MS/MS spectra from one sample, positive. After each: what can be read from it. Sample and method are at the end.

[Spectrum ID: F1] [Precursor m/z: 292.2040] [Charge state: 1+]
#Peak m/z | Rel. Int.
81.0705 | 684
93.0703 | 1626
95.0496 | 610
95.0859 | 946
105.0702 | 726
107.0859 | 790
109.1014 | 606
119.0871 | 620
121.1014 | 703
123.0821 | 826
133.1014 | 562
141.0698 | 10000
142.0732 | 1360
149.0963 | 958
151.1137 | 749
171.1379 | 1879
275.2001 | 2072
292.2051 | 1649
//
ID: Best ion formula, uncertain: C21H26N+. Retention 4.3 min.
Peak formulas, by exact mass: 81.0705: C6H9+ | 93.0703: C7H9+ | 95.0859: C7H11+ | 105.0702: C8H9+ | 107.0859: C8H11+ | 109.1014: C8H13+ | 121.1014: C9H13+ | 133.1014: C10H13+ | 141.0698: C11H9+ | 292.2051: C21H26N+ precursor

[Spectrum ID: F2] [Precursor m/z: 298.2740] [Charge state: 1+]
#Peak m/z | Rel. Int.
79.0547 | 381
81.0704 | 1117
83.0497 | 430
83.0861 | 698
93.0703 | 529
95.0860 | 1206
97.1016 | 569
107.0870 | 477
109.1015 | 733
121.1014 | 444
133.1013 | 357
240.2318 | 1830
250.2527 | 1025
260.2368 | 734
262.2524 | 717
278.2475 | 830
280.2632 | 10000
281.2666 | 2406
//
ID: Tentatively the lipid SPB 18:2;O2 (C18H35NO2, [M+H]+). Retention 4.6 min.
Peak formulas, by exact mass: 81.0704: C6H9+ | 83.0497: C5H7O+ | 83.0861: C6H11+ | 93.0703: C7H9+ | 95.0860: C7H11+ | 97.1016: C7H13+ | 109.1015: C8H13+ | 121.1014: C9H13+ | 240.2318: C15H30NO+ (loss of C3H6O) | 250.2527: C17H32N+ (loss of CH4O2) | 262.2524: C18H32N+ (loss of 2 H2O) | 280.2632: C18H34NO+ (loss of H2O)

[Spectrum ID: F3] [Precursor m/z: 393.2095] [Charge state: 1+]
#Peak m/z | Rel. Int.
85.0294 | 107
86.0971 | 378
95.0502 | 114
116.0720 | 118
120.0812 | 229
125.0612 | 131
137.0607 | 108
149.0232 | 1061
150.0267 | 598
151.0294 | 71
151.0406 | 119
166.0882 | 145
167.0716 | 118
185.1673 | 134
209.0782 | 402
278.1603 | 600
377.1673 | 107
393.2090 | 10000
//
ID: Low-mass fragments fit 120.0812 C8H10N+, 86.0971 C5H12N+. Possible markers: 120.0812 (phenylalanine immonium), 86.0971 (leucine or isoleucine immonium). Retention 2.1 min.

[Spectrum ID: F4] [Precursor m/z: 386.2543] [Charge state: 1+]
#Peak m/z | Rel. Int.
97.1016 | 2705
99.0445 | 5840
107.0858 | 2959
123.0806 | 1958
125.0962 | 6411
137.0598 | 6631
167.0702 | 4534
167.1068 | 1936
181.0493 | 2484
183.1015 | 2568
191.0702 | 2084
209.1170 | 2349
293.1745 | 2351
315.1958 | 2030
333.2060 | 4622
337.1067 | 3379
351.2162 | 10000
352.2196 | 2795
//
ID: Low-mass fragments fit 125.0962 C8H13O+, 123.0806 C8H11O+, 107.0858 C8H11+, 99.0445 C5H7O2+, 97.1016 C7H13+. Candidate ion formulas, none certain: C20H36NO6+ (score 0.37, explains 87%). Retention 3.8 min.

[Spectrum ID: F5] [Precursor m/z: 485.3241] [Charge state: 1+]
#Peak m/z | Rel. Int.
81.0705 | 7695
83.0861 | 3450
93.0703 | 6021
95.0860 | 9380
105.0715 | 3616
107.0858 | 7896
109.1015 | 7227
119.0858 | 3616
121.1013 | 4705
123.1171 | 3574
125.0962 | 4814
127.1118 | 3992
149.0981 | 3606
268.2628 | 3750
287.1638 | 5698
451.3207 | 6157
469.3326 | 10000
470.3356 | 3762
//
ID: Best ion formula, uncertain: C30H45O5+. The call may need more than this one scan. Retention 4.9 min.
Peak formulas, by exact mass: 81.0705: C6H9+ | 83.0861: C6H11+ | 93.0703: C7H9+ | 95.0860: C7H11+ | 107.0858: C8H11+ | 109.1015: C8H13+ | 119.0858: C9H11+ | 121.1013: C9H13+ | 123.1171: C9H15+ | 125.0962: C8H13O+ | 127.1118: C8H15O+ | 287.1638: C18H23O3+

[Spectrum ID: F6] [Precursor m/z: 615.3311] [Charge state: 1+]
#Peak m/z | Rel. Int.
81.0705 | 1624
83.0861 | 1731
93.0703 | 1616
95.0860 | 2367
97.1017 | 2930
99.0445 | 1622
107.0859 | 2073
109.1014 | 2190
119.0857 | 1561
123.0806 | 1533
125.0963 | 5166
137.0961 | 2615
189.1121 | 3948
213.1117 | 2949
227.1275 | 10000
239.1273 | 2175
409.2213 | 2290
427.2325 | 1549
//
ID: Candidate ion formulas, none certain: C38H47O7+ (score 0.58, explains 92%). The first would be C38H46O7 as [M+H]+. If C38H47O7+: fragments: 409.2213 C22H33O7+, 239.1273 C13H19O4+, 227.1275 C12H19O4+, 213.1117 C11H17O4+, 189.1121 C9H17O4+, 137.0961 C9H13O+, 125.0963 C8H13O+, 123.0806 C8H11O+, 119.0857 C9H11+, 109.1014 C8H13+, 107.0859 C8H11+, 99.0445 C5H7O2+, 97.1017 C7H13+, 95.0860 C7H11+, 93.0703 C7H9+, 83.0861 C6H11+, 81.0705 C6H9+. Retention 4.9 min.

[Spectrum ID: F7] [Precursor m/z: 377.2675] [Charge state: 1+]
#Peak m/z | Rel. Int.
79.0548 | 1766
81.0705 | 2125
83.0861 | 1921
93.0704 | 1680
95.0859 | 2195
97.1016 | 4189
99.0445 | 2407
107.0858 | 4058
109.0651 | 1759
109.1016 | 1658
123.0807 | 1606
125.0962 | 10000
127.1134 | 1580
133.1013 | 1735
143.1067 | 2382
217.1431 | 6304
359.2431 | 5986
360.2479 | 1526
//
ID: Low-mass fragments fit 143.1067 C8H15O2+, 133.1013 C10H13+, 125.0962 C8H13O+, 123.0807 C8H11O+, 109.1016 C8H13+, 109.0651 C7H9O+, 107.0858 C8H11+, 99.0445 C5H7O2+, 97.1016 C7H13+, 95.0859 C7H11+, 93.0704 C7H9+, 83.0861 C6H11+, 81.0705 C6H9+, 79.0548 C6H7+. Retention 3.7 min.

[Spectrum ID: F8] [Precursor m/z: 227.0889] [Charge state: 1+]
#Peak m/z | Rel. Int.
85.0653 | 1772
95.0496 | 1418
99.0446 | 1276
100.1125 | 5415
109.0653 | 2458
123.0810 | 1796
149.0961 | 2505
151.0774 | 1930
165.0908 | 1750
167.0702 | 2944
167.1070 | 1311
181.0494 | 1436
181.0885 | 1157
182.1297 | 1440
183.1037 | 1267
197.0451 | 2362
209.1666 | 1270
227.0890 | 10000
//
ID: Low-mass fragments fit 99.0446 C5H7O2+, 85.0653 C5H9O+. Retention 1.5 min.

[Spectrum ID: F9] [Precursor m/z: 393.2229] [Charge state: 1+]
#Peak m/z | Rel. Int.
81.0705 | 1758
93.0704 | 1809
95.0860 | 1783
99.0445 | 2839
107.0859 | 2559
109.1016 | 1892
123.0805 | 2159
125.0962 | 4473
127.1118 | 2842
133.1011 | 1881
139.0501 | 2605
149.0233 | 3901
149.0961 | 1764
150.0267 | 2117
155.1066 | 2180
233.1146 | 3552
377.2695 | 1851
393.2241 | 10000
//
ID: Low-mass fragments fit 155.1066 C9H15O2+, 149.0961 C10H13O+, 139.0501 C6H7N2O2+, 133.1011 C10H13+, 127.1118 C8H15O+, 125.0962 C8H13O+, 123.0805 C8H11O+, 109.1016 C8H13+, 107.0859 C8H11+, 99.0445 C5H7O2+, 95.0860 C7H11+, 93.0704 C7H9+, 81.0705 C6H9+. Retention 4.1 min.

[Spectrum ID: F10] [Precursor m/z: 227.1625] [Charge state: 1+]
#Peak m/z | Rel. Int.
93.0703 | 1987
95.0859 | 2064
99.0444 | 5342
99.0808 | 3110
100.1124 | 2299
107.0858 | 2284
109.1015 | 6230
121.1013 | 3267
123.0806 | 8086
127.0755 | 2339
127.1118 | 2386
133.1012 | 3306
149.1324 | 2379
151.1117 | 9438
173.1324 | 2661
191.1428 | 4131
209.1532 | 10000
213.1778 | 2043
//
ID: Losses from the precursor: H2O to 209.1532. Low-mass fragments fit 151.1117 C10H15O+, 149.1324 C11H17+, 127.1118 C8H15O+, 127.0755 C7H11O2+, 123.0806 C8H11O+, 121.1013 C9H13+, 109.1015 C8H13+, 107.0858 C8H11+. Retention 2.5 min.

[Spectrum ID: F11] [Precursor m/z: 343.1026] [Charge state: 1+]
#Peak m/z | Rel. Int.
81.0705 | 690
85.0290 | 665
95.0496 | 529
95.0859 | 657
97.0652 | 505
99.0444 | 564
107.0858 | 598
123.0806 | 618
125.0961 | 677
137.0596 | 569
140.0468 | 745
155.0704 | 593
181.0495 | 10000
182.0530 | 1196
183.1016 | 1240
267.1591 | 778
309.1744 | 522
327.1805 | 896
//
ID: Likely formula C15H18O9 ([M+H]+, ion C15H19O9+). Retention 3.4 min.
Peak formulas, by exact mass: 81.0705: C6H9+ | 85.0290: C4H5O2+ | 95.0496: C6H7O+ | 95.0859: C7H11+ | 97.0652: C6H9O+ | 99.0444: C5H7O2+ | 107.0858: C8H11+ | 123.0806: C8H11O+ | 125.0961: C8H13O+ | 137.0596: C8H9O2+ | 155.0704: C8H11O3+ | 181.0495: C9H9O4+ | 183.1016: C10H15O3+

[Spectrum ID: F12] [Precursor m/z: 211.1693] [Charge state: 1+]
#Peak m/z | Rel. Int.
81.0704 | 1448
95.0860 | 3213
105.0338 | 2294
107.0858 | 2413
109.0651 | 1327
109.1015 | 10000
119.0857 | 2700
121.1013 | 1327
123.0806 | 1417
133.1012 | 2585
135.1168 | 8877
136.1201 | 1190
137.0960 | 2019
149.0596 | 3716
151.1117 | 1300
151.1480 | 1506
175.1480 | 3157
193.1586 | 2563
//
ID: Likely formula C13H22O2 ([M+H]+, ion C13H23O2+). Retention 3.2 min.
Peak formulas, by exact mass: 81.0704: C6H9+ | 95.0860: C7H11+ | 107.0858: C8H11+ | 109.0651: C7H9O+ | 109.1015: C8H13+ | 121.1013: C9H13+ (loss of C4H10O2) | 123.0806: C8H11O+ (loss of C5H12O) | 133.1012: C10H13+ (loss of C3H10O2) | 135.1168: C10H15+ (loss of C3H8O2) | 137.0960: C9H13O+ (loss of C4H10O) | 151.1117: C10H15O+ (loss of C3H8O) | 151.1480: C11H19+ (loss of C2H4O2) | 175.1480: C13H19+ (loss of 2 H2O) | 193.1586: C13H21O+ (loss of H2O)

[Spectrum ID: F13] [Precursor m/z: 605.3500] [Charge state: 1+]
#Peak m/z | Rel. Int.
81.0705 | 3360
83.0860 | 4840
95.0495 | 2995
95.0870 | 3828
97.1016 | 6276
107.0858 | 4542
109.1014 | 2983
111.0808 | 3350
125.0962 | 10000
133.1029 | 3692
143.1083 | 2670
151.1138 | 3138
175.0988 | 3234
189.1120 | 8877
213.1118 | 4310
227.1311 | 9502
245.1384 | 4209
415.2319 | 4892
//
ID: Likely formula C30H52O12 ([M+H]+, ion C30H53O12+). Retention 4.5 min.
Peak formulas, by exact mass: 81.0705: C6H9+ | 83.0860: C6H11+ | 95.0495: C6H7O+ | 97.1016: C7H13+ | 107.0858: C8H11+ | 109.1014: C8H13+ | 111.0808: C7H11O+ | 125.0962: C8H13O+ | 189.1120: C9H17O4+ | 213.1118: C11H17O4+ | 245.1384: C12H21O5+ | 415.2319: C21H35O8+

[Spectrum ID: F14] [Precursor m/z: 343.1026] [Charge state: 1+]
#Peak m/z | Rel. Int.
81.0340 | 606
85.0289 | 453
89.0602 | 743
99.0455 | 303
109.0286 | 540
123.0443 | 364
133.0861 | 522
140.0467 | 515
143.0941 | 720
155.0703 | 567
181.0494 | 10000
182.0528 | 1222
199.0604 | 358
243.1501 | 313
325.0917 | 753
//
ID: Tentatively COc1cc(C(=O)OCC2OC(O)C(O)C(O)C2O)cc(OC)c1O or a related isomer (C15H20O10, [M+H-H2O]+). Retention 2.1 min.
Candidates for C15H20O10 [M+H-H2O]+, with the chance of each: COc1cc(C(=O)OCC2OC(O)C(O)C(O)C2O)cc(OC)c1O (38%) | Benzoic acid + 1O, 2MeO, O-Hex, COc1cc(C(=O)OC2OC(CO)C(O)C(O)C2O)cc(OC)c1O (9%) | something else (53%)
Peak formulas, by exact mass: 81.0340: C5H5O+ | 85.0289: C4H5O2+ | 89.0602: C4H9O2+ | 109.0286: C6H5O2+ | 133.0861: C6H13O3+ | 155.0703: C8H11O3+ | 181.0494: C9H9O4+ | 325.0917: C15H17O8+ (loss of H2O)

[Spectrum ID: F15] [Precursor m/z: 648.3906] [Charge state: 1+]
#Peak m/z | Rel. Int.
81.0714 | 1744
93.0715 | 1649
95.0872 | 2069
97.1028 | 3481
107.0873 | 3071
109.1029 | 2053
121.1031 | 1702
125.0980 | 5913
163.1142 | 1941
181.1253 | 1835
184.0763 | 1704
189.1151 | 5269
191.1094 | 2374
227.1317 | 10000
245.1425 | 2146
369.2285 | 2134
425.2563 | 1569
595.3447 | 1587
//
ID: No confident match or formula. Retention 4.9 min.

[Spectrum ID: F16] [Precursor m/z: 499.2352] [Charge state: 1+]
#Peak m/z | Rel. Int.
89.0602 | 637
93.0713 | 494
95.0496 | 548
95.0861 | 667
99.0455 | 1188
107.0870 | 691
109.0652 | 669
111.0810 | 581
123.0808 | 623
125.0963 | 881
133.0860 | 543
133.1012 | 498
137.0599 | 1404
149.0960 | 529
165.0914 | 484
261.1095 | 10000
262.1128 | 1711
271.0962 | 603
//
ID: Low-mass fragments fit 149.0960 C10H13O+, 133.0860 C6H13O3+, 125.0963 C8H13O+, 123.0808 C8H11O+, 111.0810 C7H11O+, 109.0652 C7H9O+, 95.0861 C7H11+, 95.0496 C6H7O+, 89.0602 C4H9O2+. Retention 3.8 min.

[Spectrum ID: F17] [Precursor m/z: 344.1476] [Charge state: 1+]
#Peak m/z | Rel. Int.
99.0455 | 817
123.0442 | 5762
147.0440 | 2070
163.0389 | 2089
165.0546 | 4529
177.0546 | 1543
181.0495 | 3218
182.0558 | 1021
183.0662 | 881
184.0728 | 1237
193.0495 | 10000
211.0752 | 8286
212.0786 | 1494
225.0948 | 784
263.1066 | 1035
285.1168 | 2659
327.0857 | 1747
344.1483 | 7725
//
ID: Likely calcium adduct ion: CaC13H26N3O5+. Retention 1.7 min.

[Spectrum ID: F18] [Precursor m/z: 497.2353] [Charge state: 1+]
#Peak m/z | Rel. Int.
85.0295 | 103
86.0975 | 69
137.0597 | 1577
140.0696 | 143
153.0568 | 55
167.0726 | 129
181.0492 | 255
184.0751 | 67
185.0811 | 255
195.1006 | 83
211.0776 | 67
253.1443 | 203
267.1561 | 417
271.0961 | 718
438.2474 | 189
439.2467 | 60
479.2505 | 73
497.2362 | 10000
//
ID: Likely decaethylene glycol, OCCOCCOCCOCCOCCOCCOCCOCCOCCOCCO (C20H42O11, [M+K]+). Likely class: Organooxygen compounds. Another ion of the same compound would help confirm this. Retention 2.3 min.
Peak formulas, by exact mass: 137.0597: C8H9O2+ | 181.0492: C9H9O4+ | 185.0811: C9H13O4+ | 253.1443: C14H21O4+ | 497.2362: C20H42KO11+ precursor

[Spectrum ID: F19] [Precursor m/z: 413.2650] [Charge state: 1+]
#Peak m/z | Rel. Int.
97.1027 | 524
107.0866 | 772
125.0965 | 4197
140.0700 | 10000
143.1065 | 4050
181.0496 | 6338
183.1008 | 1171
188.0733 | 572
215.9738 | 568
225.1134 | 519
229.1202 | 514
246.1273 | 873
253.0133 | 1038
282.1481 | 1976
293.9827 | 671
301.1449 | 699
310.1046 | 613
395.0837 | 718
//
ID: Low-mass fragments fit 143.1065 C8H15O2+, 125.0965 C8H13O+. Retention 1.0 min.

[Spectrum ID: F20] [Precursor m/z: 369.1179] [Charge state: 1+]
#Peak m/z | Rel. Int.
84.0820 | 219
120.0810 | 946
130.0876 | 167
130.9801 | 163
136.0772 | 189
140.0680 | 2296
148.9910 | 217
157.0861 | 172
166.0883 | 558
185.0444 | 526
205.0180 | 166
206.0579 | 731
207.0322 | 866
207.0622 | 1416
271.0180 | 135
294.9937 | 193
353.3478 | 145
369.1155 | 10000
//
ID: Likely magnesium adduct ion: MgC14H22N4O4Cl+. Retention 0.7 min.

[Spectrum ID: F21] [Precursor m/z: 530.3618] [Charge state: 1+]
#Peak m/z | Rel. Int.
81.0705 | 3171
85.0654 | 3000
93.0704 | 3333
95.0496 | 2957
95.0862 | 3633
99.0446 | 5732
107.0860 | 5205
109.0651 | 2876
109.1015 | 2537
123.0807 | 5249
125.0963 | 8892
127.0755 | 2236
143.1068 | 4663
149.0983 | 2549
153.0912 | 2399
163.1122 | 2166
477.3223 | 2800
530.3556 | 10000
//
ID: Candidate ion formulas, none certain: C35H48NO3+ (score 0.59, explains 92%). If C35H48NO3+: assigned ions: 163.1122 C11H15O+, 153.0912 C9H13O2+, 143.1068 C8H15O2+, 127.0755 C7H11O2+, 125.0963 C8H13O+, 123.0807 C8H11O+, 109.1015 C8H13+, 109.0651 C7H9O+, 107.0860 C8H11+, 99.0446 C5H7O2+, 95.0862 C7H11+, 95.0496 C6H7O+, 93.0704 C7H9+, 85.0654 C5H9O+, 81.0705 C6H9+. Retention 4.3 min.

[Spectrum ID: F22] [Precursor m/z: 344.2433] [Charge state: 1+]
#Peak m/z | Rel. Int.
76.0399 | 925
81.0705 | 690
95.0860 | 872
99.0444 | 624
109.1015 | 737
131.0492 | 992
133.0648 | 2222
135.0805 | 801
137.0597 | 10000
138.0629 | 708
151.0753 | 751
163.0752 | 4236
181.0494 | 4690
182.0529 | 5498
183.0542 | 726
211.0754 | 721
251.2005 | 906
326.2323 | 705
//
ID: The ion is C18H34NO5+. Likely class: Carboxylic acids and derivatives. This scan alone may not settle the call. Retention 2.9 min.
Peak formulas, by exact mass: 76.0399: C2H6NO2+ | 81.0705: C6H9+ | 95.0860: C7H11+ | 99.0444: C5H7O2+ | 109.1015: C8H13+ | 131.0492: C9H7O+ | 133.0648: C9H9O+ | 135.0805: C9H11O+ | 137.0597: C8H9O2+ | 151.0753: C9H11O2+ | 163.0752: C10H11O2+ | 181.0494: C9H9O4+ | 251.2005: C16H27O2+ (loss of C2H7NO3) | 326.2323: C18H32NO4+ (loss of H2O)

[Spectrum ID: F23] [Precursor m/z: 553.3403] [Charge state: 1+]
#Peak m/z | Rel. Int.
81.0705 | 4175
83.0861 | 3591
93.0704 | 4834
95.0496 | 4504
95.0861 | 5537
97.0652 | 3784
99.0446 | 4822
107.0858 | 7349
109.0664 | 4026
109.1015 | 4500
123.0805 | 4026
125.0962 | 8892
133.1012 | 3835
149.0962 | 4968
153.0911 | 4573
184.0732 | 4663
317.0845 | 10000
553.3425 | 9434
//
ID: Low-mass fragments fit 149.0962 C10H13O+, 133.1012 C10H13+, 125.0962 C8H13O+, 123.0805 C8H11O+, 109.1015 C8H13+, 107.0858 C8H11+, 99.0446 C5H7O2+, 97.0652 C6H9O+, 95.0861 C7H11+, 95.0496 C6H7O+, 93.0704 C7H9+, 83.0861 C6H11+, 81.0705 C6H9+. Retention 4.4 min.

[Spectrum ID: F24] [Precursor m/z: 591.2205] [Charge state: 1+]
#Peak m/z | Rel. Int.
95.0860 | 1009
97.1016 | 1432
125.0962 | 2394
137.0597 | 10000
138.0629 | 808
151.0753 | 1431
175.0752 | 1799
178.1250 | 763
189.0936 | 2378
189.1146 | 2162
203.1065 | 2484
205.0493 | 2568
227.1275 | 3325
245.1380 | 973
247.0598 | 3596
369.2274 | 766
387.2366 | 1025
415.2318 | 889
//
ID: Low-mass fragments fit 125.0962 C8H13O+, 97.1016 C7H13+, 95.0860 C7H11+. Retention 4.9 min.

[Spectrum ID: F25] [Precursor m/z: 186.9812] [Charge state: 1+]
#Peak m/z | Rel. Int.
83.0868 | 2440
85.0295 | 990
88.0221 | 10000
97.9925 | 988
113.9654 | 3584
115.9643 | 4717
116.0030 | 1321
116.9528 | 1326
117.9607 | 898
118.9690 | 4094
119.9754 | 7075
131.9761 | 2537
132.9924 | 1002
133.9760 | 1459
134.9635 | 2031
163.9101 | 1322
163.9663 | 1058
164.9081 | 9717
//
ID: Likely inorganic or metal-containing ion. Retention 0.1 min.

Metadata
Organism: Homo sapiens
Acquired on: Q Exactive
Preparation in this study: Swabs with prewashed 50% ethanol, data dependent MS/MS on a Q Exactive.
Extract: 50% ethanol swab
Material: skin or object surface swab
Study: MS Group 4 Person 4.1 through 4.4
Accession: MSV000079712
